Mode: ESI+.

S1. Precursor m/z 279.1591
57.0707 : 155 "C4H9+" / 71.0437 : 79 / 71.0479 : 260 / 149.0235 : 999 "C8H5O3+"
Which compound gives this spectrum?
Tentative composition C16H23O4+. This scan alone may not settle the call. Elutes at 14.1 min.
Chance of each structure for C16H22O4 [M+H]+: 0.30 Dibutyl phthalate, CCCCOC(=O)c1ccccc1C(=O)OCCCC; 0.06 Diisobutyl phthalate, CC(C)COC(=O)c1ccccc1C(=O)OCC(C)C; 0.64 other

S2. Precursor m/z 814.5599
184.0735 : 838 / 674.4386 : 40 "C35H65NO9P+" / 778.5390 : 119 "C44H77NO8P+ loss of 2 H2O" / 780.5541 : 445 / 796.5491 : 845 "C44H79NO9P+ loss of H2O" / 814.5596 : 999 "C44H81NO10P+ precursor"
Best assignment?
Tentative composition C44H81NO10P+. Likely class: Glycerophospholipids. Elutes at 14.6 min.

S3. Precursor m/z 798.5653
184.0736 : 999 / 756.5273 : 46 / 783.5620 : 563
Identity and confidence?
Tentative composition C44H81NO9P+. Elutes at 14.1 min.

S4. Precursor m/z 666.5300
184.0741 : 224 / 227.1283 : 91 "C12H19O4+" / 241.1435 : 52 "C13H21O4+" / 259.1556 : 54 / 337.2738 : 560 "C21H37O3+" / 351.2520 : 420 "C21H35O4+" / 369.2655 : 58 "C21H37O5+" / 491.3739 : 156 "C30H51O5+" / 513.3893 : 57 / 521.3833 : 181 "C31H53O6+" / 613.4827 : 999 "C39H65O5+ loss of 2 H2O + NH3" / 620.5795 : 56 / 625.8345 : 46 / 631.4929 : 575 "C39H67O6+ loss of H2O + NH3"
Annotation?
Tentative composition C39H72NO7+. Elutes at 14.6 min.

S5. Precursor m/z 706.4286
184.0735 : 318 / 566.3094 : 51 "C26H49NO10P+" / 606.3427 : 20 "C29H53NO10P+" / 670.4073 : 37 "C35H61NO9P+ loss of 2 H2O" / 672.4238 : 130 / 688.4190 : 350 "C35H63NO10P+ loss of H2O" / 706.4293 : 999 "C35H65NO11P+ precursor"
What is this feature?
Tentative composition C35H65NO11P+. Elutes at 14.5 min.

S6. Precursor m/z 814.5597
184.0735 : 708 / 674.4393 : 36 "C35H65NO9P+" / 778.5382 : 76 "C44H77NO8P+ loss of 2 H2O" / 780.5546 : 337 / 796.5493 : 636 "C44H79NO9P+ loss of H2O" / 814.5600 : 999 "C44H81NO10P+ precursor"
Identity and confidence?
Tentative composition C44H81NO10P+. Elutes at 14.4 min.

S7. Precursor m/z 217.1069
71.0927 : 60 / 71.0968 : 246 / 89.0604 : 101 "C4H9O2+" / 101.0602 : 36 "C5H9O2+" / 111.0446 : 294 "C6H7O2+" / 129.0549 : 95 "C6H9O3+ loss of C4H8O2" / 155.0705 : 335 "C8H11O3+ loss of C2H6O2" / 173.0809 : 762 "C8H13O4+ loss of C2H4O" / 199.0971 : 110 "C10H15O4+ loss of H2O" / 217.1072 : 999 "C10H17O5+ precursor"
Identity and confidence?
[M+H]+ of C10H16O5; best candidate, uncertain: Lactone G (AA-DEG), O=C1CCCCC(=O)OCCOCCO1. This scan alone may not settle the call. Elutes at 14.4 min.
Chance of each structure for C10H16O5 [M+H]+: 0.51 Lactone G (AA-DEG), O=C1CCCCC(=O)OCCOCCO1; 0.49 other

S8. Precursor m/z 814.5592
184.0735 : 959 / 778.5390 : 81 "C44H77NO8P+ loss of 2 H2O" / 780.5543 : 391 / 796.5493 : 933 "C44H79NO9P+ loss of H2O" / 814.5598 : 999 "C44H81NO10P+ precursor"
Identity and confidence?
Tentative composition C44H81NO10P+. Likely class: Glycerophospholipids. Elutes at 14.2 min.

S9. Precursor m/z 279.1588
57.0708 : 142 "C4H9+" / 149.0235 : 999 "C8H5O3+" / 167.0343 : 117 "C8H7O4+"
Which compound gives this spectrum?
Tentatively MEHP, CCCCC(CC)COC(=O)c1ccccc1C(=O)O or a related isomer (C16H22O4, [M+H]+). Likely class: Benzene and substituted derivatives. Elutes at 14.3 min.
Chance of each structure for C16H22O4 [M+H]+: 0.33 MEHP, CCCCC(CC)COC(=O)c1ccccc1C(=O)O; 0.04 Octyl hydrogen phthalate, CCCCCCCCOC(=O)c1ccccc1C(=O)O; 0.63 other

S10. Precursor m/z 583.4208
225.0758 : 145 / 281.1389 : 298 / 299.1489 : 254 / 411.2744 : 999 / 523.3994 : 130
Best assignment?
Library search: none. Tentative formulas, best first: C33H59O8+ (100% of fragment height). Precursor loses C2H4O2 to 523.3994. Elutes at 14.6 min.

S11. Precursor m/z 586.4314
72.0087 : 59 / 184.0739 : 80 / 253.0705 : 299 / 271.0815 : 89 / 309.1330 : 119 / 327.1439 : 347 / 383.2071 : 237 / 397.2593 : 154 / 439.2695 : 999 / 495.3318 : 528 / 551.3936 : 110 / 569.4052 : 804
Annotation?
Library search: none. No confident formula. Precursor loses H2O + NH3 to 551.3936. Small ions: 72.0087 C2H2NO2+. Elutes at 14.1 min.

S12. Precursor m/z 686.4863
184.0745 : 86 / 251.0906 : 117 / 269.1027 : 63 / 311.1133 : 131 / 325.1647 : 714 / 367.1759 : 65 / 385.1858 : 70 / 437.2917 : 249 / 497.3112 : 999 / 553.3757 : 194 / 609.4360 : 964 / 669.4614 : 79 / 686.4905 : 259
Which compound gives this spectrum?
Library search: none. No confident formula. Elutes at 14.2 min.

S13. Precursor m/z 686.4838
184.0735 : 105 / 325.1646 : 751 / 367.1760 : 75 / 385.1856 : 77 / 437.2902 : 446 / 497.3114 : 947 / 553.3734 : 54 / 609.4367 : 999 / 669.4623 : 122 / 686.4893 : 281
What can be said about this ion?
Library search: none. Tentative formulas, best first: C37H68NO10+ (85% of fragment height). Elutes at 14.1 min.

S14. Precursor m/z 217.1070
71.0293 : 64 / 71.0334 : 231 / 89.0604 : 81 "C4H9O2+" / 111.0445 : 258 "C6H7O2+" / 129.0549 : 112 "C6H9O3+ loss of C4H8O2" / 155.0704 : 352 "C8H11O3+ loss of C2H6O2" / 173.0811 : 755 "C8H13O4+ loss of C2H4O" / 199.0970 : 87 "C10H15O4+ loss of H2O" / 217.1072 : 999 "C10H17O5+ precursor"
Identity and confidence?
Tentatively Lactone G (AA-DEG), O=C1CCCCC(=O)OCCOCCO1 or a related isomer (C10H16O5, [M+H]+). Elutes at 14.6 min.
Chance of each structure: 0.31 Lactone G (AA-DEG), O=C1CCCCC(=O)OCCOCCO1 as [M+H]+; 0.07 bis(2-hydroxyethyl) hexanedioate, O=C(CCCCC(=O)OCCO)OCCO as [M+H-H2O]+; 0.06 6-[2-(2-hydroxyethoxy)ethoxy]-6-oxohexanoic acid, O=C(O)CCCCC(=O)OCCOCCO as [M+H-H2O]+; 0.56 other

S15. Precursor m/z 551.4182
253.0714 : 68 / 327.1444 : 59 / 408.3842 : 346 "C26H50NO2+" / 488.3503 : 999 "C26H51NO5P+ loss of C2H9NO" / 506.3611 : 907 "C26H53NO6P+ loss of C2H7N"
Best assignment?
Tentative composition C28H60N2O6P+. This scan alone may not settle the call. Elutes at 14.1 min.

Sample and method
Acquired on: Q Exactive
Run type: standard
Material: lipid standard mix
Data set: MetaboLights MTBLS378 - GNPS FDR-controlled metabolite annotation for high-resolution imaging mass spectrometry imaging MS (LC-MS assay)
Keywords: GNPS Metabolomics MetaboLights
